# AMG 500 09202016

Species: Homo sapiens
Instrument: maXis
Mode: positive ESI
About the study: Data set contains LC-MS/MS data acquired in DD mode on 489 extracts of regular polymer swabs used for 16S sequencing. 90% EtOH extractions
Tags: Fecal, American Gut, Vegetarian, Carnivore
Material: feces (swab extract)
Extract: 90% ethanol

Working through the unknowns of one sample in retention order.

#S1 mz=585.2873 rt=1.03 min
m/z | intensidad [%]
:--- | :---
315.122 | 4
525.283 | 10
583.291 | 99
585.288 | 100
Best ion formula, uncertain: C24H50KO13+. This ion alone may not settle the call.

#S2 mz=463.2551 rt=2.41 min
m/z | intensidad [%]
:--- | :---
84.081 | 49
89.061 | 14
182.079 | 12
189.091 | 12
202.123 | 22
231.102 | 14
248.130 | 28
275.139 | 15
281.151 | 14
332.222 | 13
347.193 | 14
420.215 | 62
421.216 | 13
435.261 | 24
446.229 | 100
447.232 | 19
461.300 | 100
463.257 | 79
Neutral losses: NH3 to 446.229, CO to 435.261. By mass alone: 84.081 C5H10N+.

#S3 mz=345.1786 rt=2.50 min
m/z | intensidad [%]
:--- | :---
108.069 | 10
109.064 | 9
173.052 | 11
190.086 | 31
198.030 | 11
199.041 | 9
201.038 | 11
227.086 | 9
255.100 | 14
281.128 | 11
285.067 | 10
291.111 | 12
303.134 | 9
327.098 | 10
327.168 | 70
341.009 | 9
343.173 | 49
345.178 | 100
Neutral losses: H2O to 327.168. By mass alone: 109.064 C7H9O+.

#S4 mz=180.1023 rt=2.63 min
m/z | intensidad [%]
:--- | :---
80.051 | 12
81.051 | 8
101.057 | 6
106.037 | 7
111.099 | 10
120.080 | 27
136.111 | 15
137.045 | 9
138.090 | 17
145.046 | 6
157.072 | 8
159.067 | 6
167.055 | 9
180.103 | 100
Neutral losses: C2H2O to 138.090, C2H4O2 to 120.080. By mass alone: 136.111 C9H14N+, 120.080 C8H10N+. Formula candidates: C10H14NO2+ (score 0.43, explains 38%).

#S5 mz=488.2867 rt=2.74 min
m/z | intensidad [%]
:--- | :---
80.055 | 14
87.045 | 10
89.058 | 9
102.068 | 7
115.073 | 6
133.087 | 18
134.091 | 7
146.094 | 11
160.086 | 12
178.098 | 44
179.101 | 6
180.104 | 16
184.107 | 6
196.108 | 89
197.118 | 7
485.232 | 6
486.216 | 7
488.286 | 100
By mass alone: 160.086 C9H10N3+.

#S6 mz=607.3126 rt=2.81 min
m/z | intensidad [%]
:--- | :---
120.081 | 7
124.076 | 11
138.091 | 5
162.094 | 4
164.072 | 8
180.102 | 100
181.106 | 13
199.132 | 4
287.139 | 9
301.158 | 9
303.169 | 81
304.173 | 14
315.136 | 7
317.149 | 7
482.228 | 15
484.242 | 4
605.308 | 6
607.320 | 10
C33H43N4O7+; most likely C33H42N4O7 as [M+H]+. No structure assigned. Confidence 0.86.
Peak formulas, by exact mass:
  120.081 C8H10N+
  138.091 C8H12NO+
  180.102 C10H14NO2+
  199.132 C11H19O3+
  287.139 C16H19N2O3+
  301.158 C22H21O+
  303.169 C17H23N2O3+
  315.136 C22H19O2+
  317.149 C17H21N2O4+
  482.228 C26H32N3O6+ (C7H11NO lost)
  484.242 C26H34N3O6+ (C7H9NO lost)

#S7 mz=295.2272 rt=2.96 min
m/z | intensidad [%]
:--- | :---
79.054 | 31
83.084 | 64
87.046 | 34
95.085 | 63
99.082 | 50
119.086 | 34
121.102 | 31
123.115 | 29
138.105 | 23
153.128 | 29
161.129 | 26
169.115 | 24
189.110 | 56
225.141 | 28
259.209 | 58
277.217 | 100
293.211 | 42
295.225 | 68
Composition C18H31O3+; not identified further.

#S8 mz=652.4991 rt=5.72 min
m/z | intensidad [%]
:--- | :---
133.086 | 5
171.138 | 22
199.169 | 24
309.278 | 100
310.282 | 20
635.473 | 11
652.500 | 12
Best ion formula, uncertain: C34H70NO10+. The call may need more than this one scan. Confidence 0.57.
Peak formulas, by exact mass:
  171.138 C10H19O2+
  199.169 C12H23O2+
  309.278 C20H37O2+
  635.473 C34H67O10+ (NH3 lost)
  652.500 precursor
Chance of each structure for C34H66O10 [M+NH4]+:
  CCCCCCCCC=CCCCCCCCC(=O)OCCOCCOCCOCCOCCOCCOCCOCCO (31%)
  something else (69%)

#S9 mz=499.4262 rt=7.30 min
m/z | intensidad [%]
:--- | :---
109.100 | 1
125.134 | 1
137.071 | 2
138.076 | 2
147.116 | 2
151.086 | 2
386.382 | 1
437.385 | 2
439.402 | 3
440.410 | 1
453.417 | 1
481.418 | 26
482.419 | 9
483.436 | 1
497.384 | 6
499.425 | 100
By mass alone: 151.086 C8H11N2O+, 147.116 C11H15+, 137.071 C7H9N2O+.

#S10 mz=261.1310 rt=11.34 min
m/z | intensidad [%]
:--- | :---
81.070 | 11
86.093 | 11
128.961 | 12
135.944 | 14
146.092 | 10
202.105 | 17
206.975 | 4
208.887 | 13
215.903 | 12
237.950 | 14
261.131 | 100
By mass alone: 146.092 C5H12N3O2+, 81.070 C6H9+.

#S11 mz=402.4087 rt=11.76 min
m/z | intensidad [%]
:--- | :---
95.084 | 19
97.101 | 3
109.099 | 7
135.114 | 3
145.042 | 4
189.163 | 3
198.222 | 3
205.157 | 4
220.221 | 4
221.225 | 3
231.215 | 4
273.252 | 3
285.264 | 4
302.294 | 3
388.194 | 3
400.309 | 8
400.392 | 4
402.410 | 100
Best ion formula, uncertain: C28H52N+.

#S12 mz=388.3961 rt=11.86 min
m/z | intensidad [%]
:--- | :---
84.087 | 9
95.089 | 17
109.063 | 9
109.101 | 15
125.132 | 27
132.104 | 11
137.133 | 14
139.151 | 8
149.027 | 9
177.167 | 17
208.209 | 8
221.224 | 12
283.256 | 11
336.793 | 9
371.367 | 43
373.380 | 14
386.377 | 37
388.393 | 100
By mass alone: 137.133 C10H17+, 125.132 C9H17+, 109.101 C8H13+.
